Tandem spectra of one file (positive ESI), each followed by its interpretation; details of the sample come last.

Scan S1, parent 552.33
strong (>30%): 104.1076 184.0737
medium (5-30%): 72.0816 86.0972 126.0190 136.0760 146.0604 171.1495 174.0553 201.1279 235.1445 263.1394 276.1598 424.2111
Fragments with one fitting formula: 126.0190 C5H4NO3+, 104.1076 C5H14NO+, 86.0972 C5H12N+, 72.0816 C4H10N+. Commonly read as 104.1076 (choline), though other structures fit. RT = 35.8 min

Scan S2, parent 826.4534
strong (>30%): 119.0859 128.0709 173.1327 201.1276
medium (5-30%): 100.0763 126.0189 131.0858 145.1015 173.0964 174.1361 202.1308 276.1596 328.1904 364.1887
Fragments with one fitting formula: 173.1327 C13H17+, 145.1015 C11H13+, 131.0858 C10H11+, 126.0189 C5H4NO3+, 119.0859 C9H11+, 100.0763 C5H10NO+. RT = 35.7 min

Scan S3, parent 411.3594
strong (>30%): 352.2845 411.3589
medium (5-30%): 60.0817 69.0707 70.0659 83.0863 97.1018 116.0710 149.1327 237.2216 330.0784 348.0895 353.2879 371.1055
Fragments with one fitting formula: 116.0710 C5H10NO2+, 97.1018 C7H13+, 83.0863 C6H11+, 70.0659 C4H8N+, 69.0707 C5H9+, 60.0817 C3H10N+. RT = 35.7 min

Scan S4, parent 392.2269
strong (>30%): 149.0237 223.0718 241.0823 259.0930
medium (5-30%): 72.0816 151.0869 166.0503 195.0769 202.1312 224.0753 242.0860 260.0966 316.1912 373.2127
Fragments with one fitting formula: 72.0816 C4H10N+. RT = 36.0 min

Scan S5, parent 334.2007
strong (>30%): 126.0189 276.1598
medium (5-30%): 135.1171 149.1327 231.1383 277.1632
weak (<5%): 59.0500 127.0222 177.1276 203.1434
Fragments with one fitting formula: 126.0189 C5H4NO3+. RT = 35.7 min

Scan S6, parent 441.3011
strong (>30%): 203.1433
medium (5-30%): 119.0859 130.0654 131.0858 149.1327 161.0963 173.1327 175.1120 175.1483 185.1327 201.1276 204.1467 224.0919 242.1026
Fragments with one fitting formula: 173.1327 C13H17+, 131.0858 C10H11+, 130.0654 C9H8N+, 119.0859 C9H11+. RT = 35.7 min

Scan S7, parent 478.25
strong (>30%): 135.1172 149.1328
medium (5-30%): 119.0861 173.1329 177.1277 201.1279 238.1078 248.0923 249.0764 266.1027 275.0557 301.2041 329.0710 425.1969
Fragments with one fitting formula: 173.1329 C13H17+, 119.0861 C9H11+. RT = 36.0 min

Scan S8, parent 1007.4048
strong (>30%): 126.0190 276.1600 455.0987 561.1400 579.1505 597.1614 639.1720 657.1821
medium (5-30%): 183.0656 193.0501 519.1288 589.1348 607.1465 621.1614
Fragments with one fitting formula: 126.0190 C5H4NO3+. RT = 35.8 min

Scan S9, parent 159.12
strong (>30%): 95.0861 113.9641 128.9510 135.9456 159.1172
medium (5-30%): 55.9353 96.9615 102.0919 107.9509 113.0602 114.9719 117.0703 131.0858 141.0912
Unknown. RT = 35.8 min

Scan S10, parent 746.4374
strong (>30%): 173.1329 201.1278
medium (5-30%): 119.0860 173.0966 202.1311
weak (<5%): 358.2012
Fragments with one fitting formula: 173.1329 C13H17+, 119.0860 C9H11+. RT = 35.8 min

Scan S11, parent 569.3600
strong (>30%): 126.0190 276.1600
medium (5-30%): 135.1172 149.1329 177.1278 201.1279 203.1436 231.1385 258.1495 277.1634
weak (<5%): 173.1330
Fragments with one fitting formula: 126.0190 C5H4NO3+. RT = 35.8 min

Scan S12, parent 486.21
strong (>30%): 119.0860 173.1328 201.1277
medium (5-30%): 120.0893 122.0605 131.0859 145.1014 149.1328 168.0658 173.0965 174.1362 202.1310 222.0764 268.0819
Fragments with one fitting formula: 173.1328 C13H17+, 145.1014 C11H13+, 131.0859 C10H11+, 122.0605 C7H8NO+, 119.0860 C9H11+. RT = 35.9 min

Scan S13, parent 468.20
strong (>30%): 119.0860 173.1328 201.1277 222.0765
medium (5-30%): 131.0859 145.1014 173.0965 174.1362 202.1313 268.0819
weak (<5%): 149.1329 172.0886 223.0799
Fragments with one fitting formula: 173.1328 C13H17+, 145.1014 C11H13+, 131.0859 C10H11+, 119.0860 C9H11+. RT = 35.7 min

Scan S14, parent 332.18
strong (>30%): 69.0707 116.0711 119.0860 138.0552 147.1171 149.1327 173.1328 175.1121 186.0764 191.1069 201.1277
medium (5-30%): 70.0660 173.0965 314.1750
Fragments with one fitting formula: 173.1328 C13H17+, 147.1171 C11H15+, 119.0860 C9H11+, 116.0711 C5H10NO2+, 70.0660 C4H8N+, 69.0707 C5H9+. Commonly read as 70.0660 (proline immonium), though other structures fit. RT = 35.8 min

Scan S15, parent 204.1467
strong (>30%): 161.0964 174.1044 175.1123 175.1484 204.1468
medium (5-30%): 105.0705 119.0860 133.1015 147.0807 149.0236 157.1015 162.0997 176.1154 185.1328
Ion formula C14H19O+; adduct and structure open. The selected precursor is its M+1 isotope peak. RT = 36.0 min

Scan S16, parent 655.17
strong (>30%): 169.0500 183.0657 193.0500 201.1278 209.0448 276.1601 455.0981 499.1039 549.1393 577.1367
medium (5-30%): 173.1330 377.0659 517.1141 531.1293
Fragments with one fitting formula: 173.1330 C13H17+. RT = 35.9 min

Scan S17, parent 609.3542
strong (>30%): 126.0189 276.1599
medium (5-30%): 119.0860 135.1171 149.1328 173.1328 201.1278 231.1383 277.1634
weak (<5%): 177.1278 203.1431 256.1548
Fragments with one fitting formula: 173.1328 C13H17+, 126.0189 C5H4NO3+, 119.0860 C9H11+. RT = 35.7 min

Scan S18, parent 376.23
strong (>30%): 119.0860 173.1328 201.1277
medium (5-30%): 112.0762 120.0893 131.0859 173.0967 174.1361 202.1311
Fragments with one fitting formula: 173.1328 C13H17+, 131.0859 C10H11+, 119.0860 C9H11+, 112.0762 C6H10NO+. RT = 35.8 min

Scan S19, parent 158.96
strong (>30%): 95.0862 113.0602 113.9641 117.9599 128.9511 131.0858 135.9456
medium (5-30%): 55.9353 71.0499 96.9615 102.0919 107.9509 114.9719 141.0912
Unassigned. RT = 35.9 min

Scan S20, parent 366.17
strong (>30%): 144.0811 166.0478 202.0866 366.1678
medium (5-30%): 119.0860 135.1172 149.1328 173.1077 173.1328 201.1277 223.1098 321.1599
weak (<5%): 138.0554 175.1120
Fragments with one fitting formula: 173.1328 C13H17+, 173.1077 C11H13N2+, 144.0811 C10H10N+, 119.0860 C9H11+. RT = 35.8 min

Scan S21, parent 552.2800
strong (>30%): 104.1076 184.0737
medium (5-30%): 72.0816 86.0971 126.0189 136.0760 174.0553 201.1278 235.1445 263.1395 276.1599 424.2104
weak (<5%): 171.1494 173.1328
Fragments with one fitting formula: 126.0189 C5H4NO3+, 104.1076 C5H14NO+, 86.0971 C5H12N+, 72.0816 C4H10N+. Commonly read as 104.1076 (choline), though other structures fit. RT = 35.7 min

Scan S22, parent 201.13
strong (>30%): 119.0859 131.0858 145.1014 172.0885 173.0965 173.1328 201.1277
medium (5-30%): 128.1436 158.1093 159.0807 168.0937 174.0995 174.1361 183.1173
Fragments with one fitting formula: 128.1436 C8H18N+. RT = 35.7 min

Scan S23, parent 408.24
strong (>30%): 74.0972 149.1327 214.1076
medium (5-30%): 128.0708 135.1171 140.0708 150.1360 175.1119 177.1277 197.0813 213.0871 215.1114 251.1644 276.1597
Fragments with one fitting formula: 74.0972 C4H12N+. RT = 35.7 min

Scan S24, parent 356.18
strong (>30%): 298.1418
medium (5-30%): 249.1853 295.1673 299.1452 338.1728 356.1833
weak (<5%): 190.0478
No confident match or formula. RT = 35.7 min

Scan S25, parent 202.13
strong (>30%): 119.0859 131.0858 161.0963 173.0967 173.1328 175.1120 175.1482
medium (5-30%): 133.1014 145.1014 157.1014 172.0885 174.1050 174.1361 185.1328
Fragments with one fitting formula: 133.1014 C10H13+, 119.0859 C9H11+. RT = 35.7 min

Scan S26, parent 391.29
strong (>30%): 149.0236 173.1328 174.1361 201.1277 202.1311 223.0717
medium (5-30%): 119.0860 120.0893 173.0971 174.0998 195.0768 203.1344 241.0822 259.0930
Fragments with one fitting formula: 173.1328 C13H17+, 119.0860 C9H11+. RT = 35.9 min

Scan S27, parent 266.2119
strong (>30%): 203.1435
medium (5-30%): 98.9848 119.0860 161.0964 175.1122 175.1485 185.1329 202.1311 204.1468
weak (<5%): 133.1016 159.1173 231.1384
Fragments with one fitting formula: 119.0860 C9H11+. RT = 35.9 min

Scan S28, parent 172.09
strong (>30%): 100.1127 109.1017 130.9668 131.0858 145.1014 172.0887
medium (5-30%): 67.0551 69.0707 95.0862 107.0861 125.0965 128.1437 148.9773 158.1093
Fragments with one fitting formula: 131.0858 C10H11+, 109.1017 C8H13+, 107.0861 C8H11+, 95.0862 C7H11+, 69.0707 C5H9+, 67.0551 C5H7+. RT = 35.8 min

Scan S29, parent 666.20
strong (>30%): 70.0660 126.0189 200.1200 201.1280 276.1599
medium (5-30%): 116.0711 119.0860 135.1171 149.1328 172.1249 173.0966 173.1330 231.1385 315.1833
Fragments with one fitting formula: 173.1330 C13H17+, 126.0189 C5H4NO3+, 119.0860 C9H11+, 116.0711 C5H10NO2+, 70.0660 C4H8N+. Commonly read as 70.0660 (proline immonium), though other structures fit. RT = 35.8 min

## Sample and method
Organism: Aspergillus aculeatus
Acquired on: Q Exactive
Data set: FAC-MS A terreus
Repository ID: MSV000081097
